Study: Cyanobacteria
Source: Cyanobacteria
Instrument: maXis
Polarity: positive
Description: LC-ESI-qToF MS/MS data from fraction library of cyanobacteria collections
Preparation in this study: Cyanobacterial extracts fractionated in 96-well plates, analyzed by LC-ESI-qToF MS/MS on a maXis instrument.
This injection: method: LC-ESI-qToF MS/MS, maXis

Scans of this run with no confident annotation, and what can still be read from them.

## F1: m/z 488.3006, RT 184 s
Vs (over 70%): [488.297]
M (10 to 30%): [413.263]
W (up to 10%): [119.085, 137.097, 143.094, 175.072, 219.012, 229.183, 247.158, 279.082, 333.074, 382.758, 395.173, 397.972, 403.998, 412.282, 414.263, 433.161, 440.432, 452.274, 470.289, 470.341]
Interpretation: [M+Na]+ of C26H43NO6; a weak lead is glycocholic acid, CC(CCC(=O)NCC(=O)O)C1CCC2C3C(O)CC4CC(O)CCC4(C)C3CC(O)C12C or something close to it. Estimated probability 0.52.
Fragment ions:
- 119.085 C9H11+
- 137.097 C9H13O+
- 175.072 C9H12NaO2+
- 279.082 C12H16NaO6+
- 413.263 C24H38NaO4+ (C2H5NO2 lost)
- 470.289 C26H41NNaO5+ (H2O lost)
- 488.297 C26H43NNaO6+ (precursor)
Structure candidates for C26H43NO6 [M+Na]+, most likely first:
- glycocholic acid, CC(CCC(=O)NCC(=O)O)C1CCC2C3C(O)CC4CC(O)CCC4(C)C3CC(O)C12C, p=0.06
- CC(CCC(=O)O)C1CCC2C3C(O)CC4CC(OC(=O)CN)CCC4(C)C3CC(O)C12C, p=0.04
- other, p=0.90

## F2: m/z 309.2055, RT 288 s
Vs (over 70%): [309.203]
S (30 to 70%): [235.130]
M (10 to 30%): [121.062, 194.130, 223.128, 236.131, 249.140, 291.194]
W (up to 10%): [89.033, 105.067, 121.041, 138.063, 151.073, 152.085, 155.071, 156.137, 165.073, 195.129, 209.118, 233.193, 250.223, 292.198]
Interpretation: Ion C16H30NaO4+, likely [M+Na]+ of C16H30O4; structure open. A better scan would help confirm this. Estimated probability 0.74.
Fragment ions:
- 121.062 C6H10NaO+
- 151.073 C7H12NaO2+
- 155.071 C8H11O3+
- 223.128 C11H20NaO3+ (C5H10O lost)
- 235.130 C12H20NaO3+ (C4H10O lost)
- 291.194 C16H28NaO3+ (H2O lost)
- 309.203 C16H30NaO4+ (precursor)

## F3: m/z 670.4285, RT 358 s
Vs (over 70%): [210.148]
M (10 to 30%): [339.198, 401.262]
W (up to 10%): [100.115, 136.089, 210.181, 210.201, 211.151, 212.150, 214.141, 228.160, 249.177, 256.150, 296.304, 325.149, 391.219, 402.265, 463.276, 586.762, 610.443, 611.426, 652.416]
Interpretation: Tentative composition C34H60N3O10+. Estimated probability 0.59.
Fragment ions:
- 214.141 C11H20NO3+
- 228.160 C12H22NO3+
- 256.150 C8H22N3O6+
- 296.304 C18H38N3+
- 325.149 C13H25O9+
- 401.262 C20H37N2O6+
- 402.265 C24H36NO4+
- 463.276 C25H39N2O6+
- 611.426 C33H59N2O8+ (CHNO2 lost)
- 652.416 C34H58N3O9+ (H2O lost)
Structure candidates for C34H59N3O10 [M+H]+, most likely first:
- CCC(C)C1C(=O)OC(C(C)C)C(=O)N(C)C(C(C)CC)C(=O)OC(C(C)C)C(=O)N(C)C(C(C)O)C(=O)OC(C(C)C)C(=O)N1C, p=0.14
- CC(=O)NC1C(OCCCCCC(=O)NCCCCCC(=O)N2CC(O)CC2COC2CCC(C3CCC3)C2)OC(CO)C(O)C1O, p=0.03
- other, p=0.83

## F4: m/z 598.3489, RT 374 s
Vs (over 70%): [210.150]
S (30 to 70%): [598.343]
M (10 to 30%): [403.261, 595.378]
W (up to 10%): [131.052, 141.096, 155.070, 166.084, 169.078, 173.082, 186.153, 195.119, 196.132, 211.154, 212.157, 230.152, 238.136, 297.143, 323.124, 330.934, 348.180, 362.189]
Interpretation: Tentative composition C33H48N3O7+. A better scan would help confirm this. Estimated probability 0.72.
Fragment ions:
- 155.070 C8H11O3+
- 166.084 C9H12NO2+
- 173.082 C8H13O4+
- 195.119 C15H15+
- 196.132 C11H18NO2+
- 238.136 C15H16N3+
- 297.143 C14H21N2O5+
- 598.343 C33H48N3O7+ (precursor)
Structure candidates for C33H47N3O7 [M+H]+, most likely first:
- Yanucamide A, C#CCCCC1OC(=O)CCNC(=O)C(Cc2ccccc2)N(C)C(=O)C(C(C)C)OC(=O)C(C(C)C)NC(=O)C1(C)C, p=0.31
- other, p=0.69

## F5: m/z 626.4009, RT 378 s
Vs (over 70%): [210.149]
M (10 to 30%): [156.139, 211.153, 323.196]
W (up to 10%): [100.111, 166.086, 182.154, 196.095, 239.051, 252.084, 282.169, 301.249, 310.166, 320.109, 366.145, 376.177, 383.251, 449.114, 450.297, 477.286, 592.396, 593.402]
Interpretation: Tentative composition C32H56N3O9+. Estimated probability 0.57.
Fragment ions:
- 100.111 C6H14N+
- 156.139 C9H18NO+
- 166.086 C9H12NO2+
- 182.154 C11H20NO+
- 196.095 C10H14NO3+
- 282.169 C15H24NO4+
- 301.249 C16H33N2O3+
- 310.166 C16H24NO5+
- 323.196 C17H27N2O4+
- 383.251 C20H35N2O5+
Structure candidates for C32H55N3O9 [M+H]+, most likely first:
- CCC(C)C1C(=O)OC(C(C)C)C(=O)N(C)C(C(C)CC)C(=O)OC(C(C)C)C(=O)N(C)CC(=O)OC(C(C)C)C(=O)N1C, p=0.20
- Enniatin J2, CCC(C)C1C(=O)OC(C(C)C)C(=O)N(C)C(C)C(=O)OC(C(C)C)C(=O)N(C)C(C(C)C)C(=O)OC(C(C)C)C(=O)N1C, p=0.13
- Enniatin J3, CCC(C)C1C(=O)OC(C(C)C)C(=O)N(C)C(C(C)C)C(=O)OC(C(C)C)C(=O)N(C)C(C)C(=O)OC(C(C)C)C(=O)N1C, p=0.13
- CCC(C)C1C(=O)OC(C(C)C)C(=O)N(C)C(C(C)CC)C(=O)OC(C)C(=O)N(C)C(C(C)CC)C(=O)OC(C)C(=O)N1C, p=0.06
- other, p=0.48

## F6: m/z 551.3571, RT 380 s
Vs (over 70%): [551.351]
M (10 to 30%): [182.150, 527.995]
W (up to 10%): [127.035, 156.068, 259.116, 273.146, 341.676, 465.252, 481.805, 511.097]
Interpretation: Tentative composition C29H52NaO8+. Another ion of the same compound would help confirm this.

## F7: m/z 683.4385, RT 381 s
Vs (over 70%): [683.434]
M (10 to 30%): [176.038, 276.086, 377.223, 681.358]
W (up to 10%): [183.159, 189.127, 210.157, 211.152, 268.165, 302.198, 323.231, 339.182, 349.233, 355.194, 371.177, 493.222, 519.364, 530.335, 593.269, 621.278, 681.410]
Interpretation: Tentative composition C35H64NaO11+. Another ion of the same compound would help confirm this.

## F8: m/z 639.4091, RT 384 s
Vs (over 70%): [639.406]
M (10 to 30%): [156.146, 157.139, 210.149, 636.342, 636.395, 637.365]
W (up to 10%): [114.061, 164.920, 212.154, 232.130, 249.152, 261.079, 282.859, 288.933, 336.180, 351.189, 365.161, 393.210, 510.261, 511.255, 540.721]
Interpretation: Tentative composition C33H60NaO10+. Another ion of the same compound would help confirm this.
